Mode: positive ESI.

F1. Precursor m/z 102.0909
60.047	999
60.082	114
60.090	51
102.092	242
Ion formula probably C5H12NO+. Much of the strong signal is not assigned to this ion. Elutes at 17.4 min.

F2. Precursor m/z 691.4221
301.141	375	C16H22NaO4+
369.352	119	C27H45+
370.356	155
413.265	999	C24H38NaO4+
449.341	193	C31H45O2+
691.420	257	C40H60NaO8+ (precursor)
Ion formula probably C40H60NaO8+. Elutes at 11.5 min.

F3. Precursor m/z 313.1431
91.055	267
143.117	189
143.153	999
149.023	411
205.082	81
[M+H]+ of C19H20O4; a weak lead is Benzyl butyl phthalate, CCCCOC(=O)c1ccccc1C(=O)OCc1ccccc1 or something close to it. Much of the strong signal is not assigned to this ion. Elutes at 11.3 min.

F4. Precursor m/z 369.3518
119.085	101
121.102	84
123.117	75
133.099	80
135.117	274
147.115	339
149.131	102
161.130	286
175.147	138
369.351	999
The ion is C27H45+. This scan alone may not settle the call. Elutes at 10.3 min.

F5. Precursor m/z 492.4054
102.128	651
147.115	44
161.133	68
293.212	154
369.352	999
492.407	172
Formula candidates: C30H54NO4+, score 0.86. The first would be C30H53NO4 as [M+H]+. Under C30H54NO4+: fragment formulas: 369.352 C27H45+, 293.212 C18H29O3+, 161.133 C12H17+, 102.128 C6H16N+. Elutes at 8.8 min.

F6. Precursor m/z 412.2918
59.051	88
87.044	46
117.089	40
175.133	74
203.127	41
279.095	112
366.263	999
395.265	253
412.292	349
Formula candidates: C19H42NO8+, score 0.62. The first would be C19H38O8 as [M+NH4]+. Under C19H42NO8+: main product ions: 395.265 C19H39O8+, 203.127 C10H19O4+, 175.133 C9H19O3+, 87.044 C4H7O2+. Losses from the precursor: NH3 to 395.265. Elutes at 11.5 min.

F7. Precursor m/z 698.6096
250.253	42	C17H32N+
264.268	95	C18H34N+
265.271	80
369.351	999	C27H45+
370.356	41
601.609	57
619.622	579
637.629	144
663.568	99	C45H75O3+ (loss of H2O + NH3)
698.608	403	C45H80NO4+ (precursor)
C45H80NO4+; most likely C45H76O4 as [M+NH4]+. No structure assigned. Class: Steroids and steroid derivatives. This scan alone may not settle the call. Elutes at 8.7 min.

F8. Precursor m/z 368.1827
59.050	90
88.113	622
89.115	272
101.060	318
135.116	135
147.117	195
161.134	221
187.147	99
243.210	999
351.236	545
Small ions: 147.117 C11H15+, 135.116 C10H15+, 101.060 C5H9O2+. Elutes at 10.7 min.

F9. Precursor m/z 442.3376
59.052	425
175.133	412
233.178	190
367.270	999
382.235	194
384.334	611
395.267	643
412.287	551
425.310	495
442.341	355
[M+NH4]+ of C21H44O8; a weak lead is PPG (7), CC(O)COC(C)COC(C)COC(C)COC(C)COC(C)COC(C)CO or something close to it. Elutes at 8.7 min.

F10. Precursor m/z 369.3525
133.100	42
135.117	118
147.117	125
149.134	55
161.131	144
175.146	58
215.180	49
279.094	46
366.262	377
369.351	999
The ion is C27H45+. May be an in-source fragment. Elutes at 9.0 min.

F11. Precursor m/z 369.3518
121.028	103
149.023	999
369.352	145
Ion formula probably C27H45+. This scan alone may not settle the call. Much of the strong signal is not assigned to this ion. Elutes at 8.5 min.

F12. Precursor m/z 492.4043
102.128	999	C6H16N+
149.022	44	C8H5O3+
279.094	62
366.265	610	C21H36NO4+
366.316	69
492.411	160
Ion formula probably C30H54NO4+. Elutes at 9.7 min.
Possible structures for C30H53NO4 [M+H]+ (probability): CCCCCCNC(=O)CCC(C)C1CCC2C3C(O)CC4CC(O)CCC4(C)C3CC(O)C12C 0.14 | CCCCCCNC(=O)CCC(C)C1CCC2C3C(O)C(O)C4CC(O)CCC4(C)C3CCC12C (in silico) 0.05 | something else 0.81

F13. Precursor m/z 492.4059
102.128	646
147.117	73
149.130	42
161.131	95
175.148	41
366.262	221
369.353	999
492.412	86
Formula candidates: C30H54NO4+, score 0.87. The first would be C30H53NO4 as [M+H]+. Under C30H54NO4+: fragment formulas: 369.353 C27H45+, 366.262 C21H36NO4+, 175.148 C13H19+, 161.131 C12H17+, 147.117 C11H15+, 102.128 C6H16N+. Elutes at 9.0 min.

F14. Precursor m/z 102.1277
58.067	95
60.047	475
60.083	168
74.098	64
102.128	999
Ion formula probably C6H16N+. May be an in-source fragment. Elutes at 11.1 min.

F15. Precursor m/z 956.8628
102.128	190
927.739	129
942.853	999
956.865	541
Ion formula probably C61H114NO6+. Elutes at 10.2 min.

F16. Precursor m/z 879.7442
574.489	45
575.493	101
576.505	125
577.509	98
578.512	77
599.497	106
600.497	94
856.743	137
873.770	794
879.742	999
Ion formula probably C57H99O6+. Much of the strong signal is not assigned to this ion. Elutes at 10.0 min.

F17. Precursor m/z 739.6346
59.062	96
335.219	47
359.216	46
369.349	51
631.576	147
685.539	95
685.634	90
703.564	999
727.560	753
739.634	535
The ion is C47H83N2O4+. Another ion of the same compound would help confirm this. Much of the strong signal is not assigned to this ion. Elutes at 8.5 min.

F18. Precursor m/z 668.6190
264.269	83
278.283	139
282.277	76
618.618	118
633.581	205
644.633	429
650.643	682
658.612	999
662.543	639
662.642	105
Ion formula probably C41H82NO5+. Much of the strong signal is not assigned to this ion. Elutes at 8.6 min.

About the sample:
Method: QTOF positive mode
Run type: pooled QC
Dataset: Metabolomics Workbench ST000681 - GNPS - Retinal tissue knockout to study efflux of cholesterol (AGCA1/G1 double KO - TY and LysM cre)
Tags: Metabolomics Workbench, ST000681, MS analysis
Repository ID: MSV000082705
